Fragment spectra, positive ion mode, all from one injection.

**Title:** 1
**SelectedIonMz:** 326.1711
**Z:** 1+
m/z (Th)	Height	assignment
68.050	9	C4H6N+
70.065	68	C4H8N+
80.050	43	C5H6N+
81.045	8	C4H5N2+
82.065	10	C5H8N+
84.045	27	C4H6NO+
84.081	19	C5H10N+
86.097	9	C5H12N+
96.081	14	C6H10N+
99.081	12	C6H11O+
107.061	11	C6H7N2+
110.061	10	C6H8NO+
110.071	12	C5H8N3+
114.056	9	C5H8NO2+
116.071	9	C5H10NO2+
120.082	100	C8H10N+
125.072	22	C6H9N2O+
130.050	10	C5H8NO3+
138.092	52
156.066	9	C7H10NO3+
162.092	11	C10H12NO+
165.103	11	C9H13N2O+
166.099	25	C10H14O2+•
188.109	18
194.044	14	C9H8NO4+
205.135	26
209.094	31	C13H11N3+•
213.125	18	C13H15N3+•
225.125	9
226.084	14	C11H14O5+•
233.038	14
249.126	45
250.132	13
266.152	45
308.163	19
326.173	14	precursor
END
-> C15H24N3O5+; most likely C15H23N3O5 as [M+H]+. No structure assigned. A better scan would help confirm this. Eluted at 2.3 min.

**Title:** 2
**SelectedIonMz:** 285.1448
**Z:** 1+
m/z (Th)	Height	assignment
56.049	10	C3H6N+
68.049	7	C4H6N+
70.065	30	C4H8N+
73.028	8	C3H5O2+
75.055	79	C2H7N2O+
81.070	5	C6H9+
83.085	44	C6H11+
84.044	10	C4H6NO+
84.081	22	C5H10N+
85.028	6	C4H5O2+
85.988	4	C2NO3+
86.096	43	C5H12N+
87.044	8	C4H7O2+
87.055	61	C3H7N2O+
98.060	6	C5H8NO+
98.096	21	C6H12N+
99.055	5	C4H7N2O+
101.023	12	C4H5O3+
110.071	27
115.050	27	C4H7N2O2+
115.123	32	C6H15N2+
126.091	16	C7H12NO+
127.050	10	C5H7N2O2+
128.106	7	C7H14NO+
136.075	6	C8H10NO+
138.092	5	C8H12NO+
143.045	18	C5H7N2O3+
155.118	5	C8H15N2O+
156.076	10
157.134	100	C8H17N2O+
161.056	10	C5H9N2O4+
168.066	14	C8H10NO3+
197.129	10	C10H17N2O2+
226.133	5
233.245	4
243.135	9
END
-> Ion formula probably C13H21N2O5+. Eluted at 2.4 min.

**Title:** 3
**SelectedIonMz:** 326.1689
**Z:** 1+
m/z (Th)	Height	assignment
70.065	6	C4H8N+
80.049	3
84.044	2
84.081	2
120.081	6	C8H10N+
138.092	4
152.032	10	C5H7NNaO3+
155.115	41	C6H16N2NaO+
166.048	2
194.042	100	C7H9NNaO4+
249.123	4	C13H17N2O3+
266.150	3
308.159	4	C13H23N3NaO4+
326.169	70	precursor
END
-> C13H25N3NaO5+; most likely C13H25N3O5 as [M+Na]+. No structure assigned. Eluted at 2.4 min.

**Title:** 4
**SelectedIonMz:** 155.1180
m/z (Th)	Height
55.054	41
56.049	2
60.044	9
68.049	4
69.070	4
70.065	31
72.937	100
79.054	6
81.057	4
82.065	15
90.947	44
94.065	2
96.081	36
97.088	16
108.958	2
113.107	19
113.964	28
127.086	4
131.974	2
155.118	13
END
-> Ion formula probably C8H15N2O+. Much of the strong signal is not assigned to this ion. Eluted at 2.4 min.

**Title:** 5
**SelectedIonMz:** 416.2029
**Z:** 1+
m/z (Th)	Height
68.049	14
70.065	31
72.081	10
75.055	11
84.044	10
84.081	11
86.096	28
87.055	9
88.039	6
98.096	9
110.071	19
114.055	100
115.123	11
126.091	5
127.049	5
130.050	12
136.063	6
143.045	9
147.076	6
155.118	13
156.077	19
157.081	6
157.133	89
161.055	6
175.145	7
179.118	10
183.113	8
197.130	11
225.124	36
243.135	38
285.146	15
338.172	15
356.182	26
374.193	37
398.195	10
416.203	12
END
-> Mass differences fit C2H4O2 to 356.182. Tentative formulas, best first: C18H30N3O8+ 0.68. The first would be C18H29N3O8 as [M+H]+. Under C18H30N3O8+: fragments: 356.182 C16H26N3O6+, 338.172 C16H24N3O5+, 243.135 C11H19N2O4+, 225.124 C11H17N2O3+, 183.113 C9H15N2O2+, 179.118 C10H15N2O+, 161.055 C5H9N2O4+, 157.133 C8H17N2O+, 156.077 C6H10N3O2+, 155.118 C8H15N2O+, 147.076 C5H11N2O3+, 143.045 C5H7N2O3+, 130.050 C5H8NO3+, 127.049 C5H7N2O2+, 126.091 C7H12NO+, 115.123 C6H15N2+, 114.055 C5H8NO2+, 110.071 C5H8N3+, 98.096 C6H12N+, 88.039 C3H6NO2+, 87.055 C3H7N2O+, 86.096 C5H12N+, 84.081 C5H10N+, 84.044 C4H6NO+, 75.055 C2H7N2O+, 72.081 C4H10N+, 70.065 C4H8N+, 68.049 C4H6N+. Eluted at 2.5 min.

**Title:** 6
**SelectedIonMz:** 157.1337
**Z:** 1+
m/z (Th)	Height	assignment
53.038	3
53.939	3
55.054	100	C4H7+
56.049	9	C3H6N+
60.044	3
69.045	2
70.065	8	C4H8N+
72.937	3
74.937	15
75.055	42	C2H7N2O+
81.070	3
83.085	12	C6H11+
84.081	10	C5H10N+
87.055	36	C3H7N2O+
92.948	7
98.096	18	C6H12N+
115.123	4	C6H15N2+
115.964	6
157.134	19	precursor
END
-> C8H17N2O+; most likely C8H16N2O as [M+H]+. No structure assigned. Eluted at 2.5 min.

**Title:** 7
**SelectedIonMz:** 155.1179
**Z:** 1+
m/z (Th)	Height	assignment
53.038	4
54.034	2
55.054	97	C4H7+
56.049	23	C3H6N+
58.065	3
60.044	20	C2H6NO+
67.054	3
68.049	7	C4H6N+
69.070	6	C5H9+
70.065	53	C4H8N+
72.937	97
79.054	15	C6H7+
80.049	3
81.057	9
82.065	23	C5H8N+
83.085	2
84.081	7	C5H10N+
90.948	41
94.065	6	C6H8N+
95.049	2
96.081	100	C6H10N+
97.088	38
108.958	3
112.099	2
113.107	47	C6H13N2+
113.964	24
127.087	4	C6H11N2O+
131.974	6
155.118	39	precursor
END
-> Ion formula probably C8H15N2O+. Eluted at 2.5 min.

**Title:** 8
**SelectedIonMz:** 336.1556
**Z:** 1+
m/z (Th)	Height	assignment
70.065	14	C4H8N+
84.045	6	C4H6NO+
84.080	4	C5H10N+
85.028	8	C4H5O2+
110.072	5	C5H8N3+
120.081	11	C8H10N+
122.097	7	C8H12N+
132.082	5
143.081	4	C6H11N2O2+
144.843	4
146.084	5	C9H10N2+•
147.092	15	C9H11N2+
165.102	5	C9H13N2O+
249.088	6
266.114	6	C12H16N3O4+
276.087	5	C14H14NO5+
290.151	11
294.146	22
318.102	5
336.157	100	precursor
END
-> C16H22N3O5+; most likely C16H21N3O5 as [M+H]+. No structure assigned. Eluted at 2.5 min.

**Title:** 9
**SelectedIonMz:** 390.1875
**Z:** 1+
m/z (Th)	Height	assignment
70.065	10	C4H8N+
72.081	7	C4H10N+
84.044	100	C4H6NO+
84.081	5	C5H10N+
85.042	3
85.048	9
86.060	8	C4H8NO+
86.096	87	C5H12N+
87.044	3
87.100	8
102.055	28	C4H8NO2+
110.071	8	C5H8N3+
129.066	16	C5H9N2O2+
130.050	21	C5H8NO3+
131.053	8
132.102	57	C6H14NO2+
133.106	3
142.050	3
143.052	3
156.121	5
157.133	4
167.081	8	C8H11N2O2+
168.066	3
195.077	19	C9H11N2O3+
197.129	11	C10H17N2O2+
198.112	7	C10H16NO3+
199.116	13
213.087	10	C9H13N2O4+
223.071	7
231.098	14	C9H15N2O5+
241.083	17	C10H13N2O5+
242.086	10
243.134	14	C11H19N2O4+
258.112	3
259.091	5
372.196	8
END
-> [M+H]+ of C16H27N3O8; a weak lead is Glu-Glu-Leu, CC(C)CC(NC(=O)C(CCC(=O)O)NC(=O)C(N)CCC(=O)O)C(=O)O or something close to it. Eluted at 2.6 min.
Possible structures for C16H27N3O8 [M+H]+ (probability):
  Glu-Glu-Leu, CC(C)CC(NC(=O)C(CCC(=O)O)NC(=O)C(N)CCC(=O)O)C(=O)O 34%
  Glu-Glu-Ile, CCC(C)C(NC(=O)C(CCC(=O)O)NC(=O)C(N)CCC(=O)O)C(=O)O 10%
  something else 56%

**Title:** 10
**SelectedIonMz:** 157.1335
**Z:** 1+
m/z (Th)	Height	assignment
53.038	2
53.939	3
55.054	100	C4H7+
56.049	7	C3H6N+
57.935	2
60.044	2
69.044	3
70.065	8	C4H8N+
72.937	3
74.937	15
75.055	36	C2H7N2O+
81.070	2
83.085	12	C6H11+
84.081	6	C5H10N+
87.055	31	C3H7N2O+
92.948	7
98.096	12	C6H12N+
115.123	4
115.964	6
157.134	13	precursor
END
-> C8H17N2O+; most likely C8H16N2O as [M+H]+. No structure assigned. Eluted at 2.7 min.

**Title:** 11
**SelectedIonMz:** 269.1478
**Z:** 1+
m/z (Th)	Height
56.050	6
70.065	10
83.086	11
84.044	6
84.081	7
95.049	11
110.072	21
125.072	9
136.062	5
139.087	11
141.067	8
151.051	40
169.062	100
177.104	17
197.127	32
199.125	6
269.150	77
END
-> Low-mass fragments fit 84.081 C5H10N+, 84.044 C4H6NO+, 83.086 C6H11+, 70.065 C4H8N+, 56.050 C3H6N+. Eluted at 2.7 min.

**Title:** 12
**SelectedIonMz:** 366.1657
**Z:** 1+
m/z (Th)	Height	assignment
70.065	12	C4H8N+
84.044	25	C4H6NO+
84.080	4
85.028	4	C4H5O2+
86.096	9	C5H12N+
87.055	4
102.055	28	C4H8NO2+
108.054	4
110.060	8	C6H8NO+
110.071	8	C5H8N3+
114.054	6	C5H8NO2+
120.081	72	C8H10N+
127.086	6	C6H11N2O+
155.081	32	C7H11N2O2+
156.138	12	C9H18NO+
157.142	9
166.086	41	C9H12NO2+
173.092	37	C7H13N2O3+
173.108	29	C11H13N2+
183.076	4
201.102	21	C12H13N2O+
216.005	4
219.113	100	C12H15N2O2+
311.993	4
348.157	20
366.165	6	precursor
END
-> [M+H]+ of C17H23N3O6; a weak lead is Ala-Glu-Phe, CC(N)C(=O)NC(CCC(=O)O)C(=O)NC(Cc1ccccc1)C(=O)O or something close to it. Eluted at 2.9 min.

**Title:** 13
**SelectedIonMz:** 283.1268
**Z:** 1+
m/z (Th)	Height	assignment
86.096	2
110.021	5	C3H5NNaO2+
110.071	3
128.032	100	C3H7NNaO3+
178.085	2
191.118	2
196.094	16	C8H15NNaO3+
265.116	6	C11H18N2NaO4+
283.127	24	precursor
END
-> [M+Na]+ of C11H20N2O5; a weak lead is Leu-Glu, CC(C)CC(N)C(=O)NC(CCC(=O)O)C(=O)O or something close to it. Class: Carboxylic acids and derivatives. This ion alone may not settle the call. Eluted at 3.0 min.

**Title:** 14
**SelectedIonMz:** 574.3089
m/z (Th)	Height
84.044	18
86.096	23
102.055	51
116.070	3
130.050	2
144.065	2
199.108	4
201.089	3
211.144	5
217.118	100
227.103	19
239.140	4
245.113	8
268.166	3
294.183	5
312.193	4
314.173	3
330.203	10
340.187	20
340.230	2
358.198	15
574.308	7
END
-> Low-mass fragments fit 102.055 C4H8NO2+, 86.096 C5H12N+, 84.044 C4H6NO+. Eluted at 3.0 min.

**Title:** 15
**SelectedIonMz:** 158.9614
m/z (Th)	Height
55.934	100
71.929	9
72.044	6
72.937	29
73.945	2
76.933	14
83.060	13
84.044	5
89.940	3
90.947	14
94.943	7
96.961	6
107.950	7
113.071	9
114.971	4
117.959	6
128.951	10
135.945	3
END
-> Reads as inorganic or metal-containing ion. Eluted at 3.1 min.

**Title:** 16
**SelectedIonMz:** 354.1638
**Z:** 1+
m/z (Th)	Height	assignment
62.064	3
70.065	13	C4H8N+
72.081	5	C4H10N+
84.045	6	C4H6NO+
85.028	7	C4H5O2+
86.096	7	C5H12N+
110.072	8	C5H8N3+
120.081	13	C8H10N+
127.086	7	C6H11N2O+
140.033	5
142.049	5
165.103	10	C9H13N2O+
181.059	65	C6H10N2NaO3+
196.095	100	C8H15NNaO3+
207.113	5	C11H15N2O2+
238.105	7	C10H17NNaO4+
241.080	31	C8H14N2NaO5+
253.116	13	C10H18N2NaO4+
265.117	10
283.128	51	C13H19N2O5+
354.165	46	precursor
END
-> Ion formula probably C14H25N3NaO6+. This ion alone may not settle the call. Eluted at 3.1 min.

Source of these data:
Organism or sample type: Amycolatopsis japonicum
Instrument: Orbitrap ID-X
Preparation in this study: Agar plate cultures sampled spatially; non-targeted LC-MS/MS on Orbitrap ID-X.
Setting: agar plate
Study: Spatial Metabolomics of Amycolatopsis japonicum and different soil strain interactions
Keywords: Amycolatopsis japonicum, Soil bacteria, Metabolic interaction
